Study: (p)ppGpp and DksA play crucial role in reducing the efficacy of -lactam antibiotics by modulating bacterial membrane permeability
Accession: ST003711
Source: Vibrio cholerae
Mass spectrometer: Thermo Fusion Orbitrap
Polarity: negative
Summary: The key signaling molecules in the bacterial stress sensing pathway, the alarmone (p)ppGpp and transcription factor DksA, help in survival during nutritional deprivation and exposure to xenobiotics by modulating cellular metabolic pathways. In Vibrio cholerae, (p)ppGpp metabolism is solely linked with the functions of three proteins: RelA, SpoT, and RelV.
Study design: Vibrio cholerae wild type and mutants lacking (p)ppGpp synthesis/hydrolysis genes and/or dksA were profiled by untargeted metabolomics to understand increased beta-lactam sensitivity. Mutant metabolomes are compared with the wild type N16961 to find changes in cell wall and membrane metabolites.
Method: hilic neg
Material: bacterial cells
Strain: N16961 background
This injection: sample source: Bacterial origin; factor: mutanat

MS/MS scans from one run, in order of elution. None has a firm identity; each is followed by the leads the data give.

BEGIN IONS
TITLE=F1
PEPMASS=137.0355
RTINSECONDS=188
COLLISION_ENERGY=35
66.035 11 C4H4N- (loss of C2HNO2)
93.045 100 C5H5N2- (loss of CO2)
99.925 2
137.035 4 precursor
END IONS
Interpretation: Ion C6H5N2O2-, likely [M-H]- of C6H6N2O2; structure open. (p = 0.89).
Structure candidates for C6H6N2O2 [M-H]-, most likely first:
- 0.25 2-aminonicotinic acid, Nc1ncccc1C(=O)O
- 0.07 Urocanic acid, O=C(O)C=Cc1cnc[nH]1
- 0.03 6-aminonicotinic acid, Nc1ccc(C(=O)O)cn1
- 0.65 something else

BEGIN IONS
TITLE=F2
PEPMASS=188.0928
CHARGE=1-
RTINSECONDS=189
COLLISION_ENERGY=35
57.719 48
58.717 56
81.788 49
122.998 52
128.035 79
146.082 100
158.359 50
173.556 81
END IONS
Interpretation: Ion C8H14NO4-, likely [M-H]- of C8H15NO4; structure open. Much of the strong signal is not assigned to this ion.

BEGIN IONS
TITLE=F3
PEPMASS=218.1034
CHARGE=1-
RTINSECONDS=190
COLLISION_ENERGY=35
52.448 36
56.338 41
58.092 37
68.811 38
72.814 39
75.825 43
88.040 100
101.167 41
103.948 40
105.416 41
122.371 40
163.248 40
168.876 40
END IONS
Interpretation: Composition C9H16NO5-; not identified further. Much of the strong signal is not assigned to this ion.

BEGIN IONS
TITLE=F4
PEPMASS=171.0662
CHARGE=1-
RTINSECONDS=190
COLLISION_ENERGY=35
50.936 13
53.027 14
53.029 18
69.076 15
105.056 15 C4H9O3- (loss of C4H2O)
109.029 37 C6H5O2- (loss of C2H6O2)
127.040 23 C6H7O3- (loss of C2H4O)
127.076 100 C7H11O2- (loss of CO2)
171.067 24 precursor
END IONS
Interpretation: Ion C8H11O4-, likely [M-H]- of C8H12O4; structure open. (p = 0.90) The spectrum may be mixed.

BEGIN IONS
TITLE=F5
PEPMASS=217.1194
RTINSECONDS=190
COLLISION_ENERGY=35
59.013 100 C2H3O2- (loss of C7H14N2O2)
62.932 28
109.063 29
130.087 46 C6H12NO2- (loss of C3H5NO2)
187.108 57 C8H15N2O3- (loss of CH2O)
END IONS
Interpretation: Ion C9H17N2O4-, likely [M-H]- of C9H18N2O4; structure open. (p = 0.78).
Structure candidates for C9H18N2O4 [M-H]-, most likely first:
- 0.18 Serylleucine, CC(C)CC(NC(=O)C(N)CO)C(=O)O
- 0.04 Ser-Ile, CCC(C)C(NC(=O)C(N)CO)C(=O)O
- 0.78 something else

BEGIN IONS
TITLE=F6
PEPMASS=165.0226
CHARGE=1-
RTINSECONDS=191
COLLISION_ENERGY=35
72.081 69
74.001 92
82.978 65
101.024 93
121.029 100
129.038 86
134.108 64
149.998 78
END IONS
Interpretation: Composition C5H9O4S-; not identified further. This scan alone may not settle the call.

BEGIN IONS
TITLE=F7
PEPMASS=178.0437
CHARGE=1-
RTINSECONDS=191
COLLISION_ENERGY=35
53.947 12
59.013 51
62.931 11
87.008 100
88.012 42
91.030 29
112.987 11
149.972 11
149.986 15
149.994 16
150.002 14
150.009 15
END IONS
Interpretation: Composition C6H9O6-; not identified further. The selected precursor is its M+1 isotope peak.

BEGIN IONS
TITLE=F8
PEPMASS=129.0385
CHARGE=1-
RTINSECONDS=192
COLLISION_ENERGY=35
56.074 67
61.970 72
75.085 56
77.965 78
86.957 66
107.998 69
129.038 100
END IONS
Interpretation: Best ion formula, uncertain: C5H6NO3-. The selected precursor is its M+1 isotope peak. The spectrum may be mixed.

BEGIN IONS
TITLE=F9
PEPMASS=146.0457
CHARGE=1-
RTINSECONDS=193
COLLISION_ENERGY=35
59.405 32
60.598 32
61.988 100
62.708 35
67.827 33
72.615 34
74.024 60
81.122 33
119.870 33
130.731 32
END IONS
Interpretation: Best ion formula, uncertain: C5H8NO4-. Much of the strong signal is not assigned to this ion.

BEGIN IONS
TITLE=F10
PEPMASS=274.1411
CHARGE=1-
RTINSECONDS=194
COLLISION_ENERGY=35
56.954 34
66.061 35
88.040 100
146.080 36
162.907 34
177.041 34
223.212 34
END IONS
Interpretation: Composition C11H20N3O5-; not identified further. This scan alone may not settle the call. Much of the strong signal is not assigned to this ion.

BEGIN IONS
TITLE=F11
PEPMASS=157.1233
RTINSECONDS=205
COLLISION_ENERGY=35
59.014 100 C2H3O2- (loss of C7H14)
END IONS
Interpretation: Best ion formula, uncertain: C9H17O2-. May be an in-source fragment. (p = 0.89) The spectrum may be mixed.

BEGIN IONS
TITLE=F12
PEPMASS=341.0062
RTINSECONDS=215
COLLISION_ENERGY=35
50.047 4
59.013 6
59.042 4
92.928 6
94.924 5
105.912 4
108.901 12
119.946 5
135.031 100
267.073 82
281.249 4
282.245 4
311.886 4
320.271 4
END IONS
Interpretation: Unassigned.

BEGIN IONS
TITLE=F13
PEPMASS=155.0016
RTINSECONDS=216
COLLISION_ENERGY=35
59.013 100 C2H3O2- (loss of CH4O3S)
76.970 2
END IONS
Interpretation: Best ion formula, uncertain: C3H7O5S-. The call may need more than this one scan. (p = 0.73).
Structure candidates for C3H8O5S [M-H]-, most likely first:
- 0.39 LLQ, O=S(=O)(O)CC(O)CO
- 0.61 something else

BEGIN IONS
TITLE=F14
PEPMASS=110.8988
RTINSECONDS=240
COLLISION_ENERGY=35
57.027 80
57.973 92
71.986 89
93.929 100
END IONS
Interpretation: Likely inorganic or metal-containing ion. (p = 0.65)

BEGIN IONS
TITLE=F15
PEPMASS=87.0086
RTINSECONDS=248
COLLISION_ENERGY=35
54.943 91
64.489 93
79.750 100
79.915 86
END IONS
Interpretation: Best ion formula, uncertain: C3H3O3-. May be an in-source fragment. Much of the strong signal is not assigned to this ion.

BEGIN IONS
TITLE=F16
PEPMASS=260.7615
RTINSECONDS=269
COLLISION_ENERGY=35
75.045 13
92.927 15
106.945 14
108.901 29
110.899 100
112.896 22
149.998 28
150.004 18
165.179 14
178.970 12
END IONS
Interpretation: Likely inorganic or metal-containing ion. (p = 0.80)
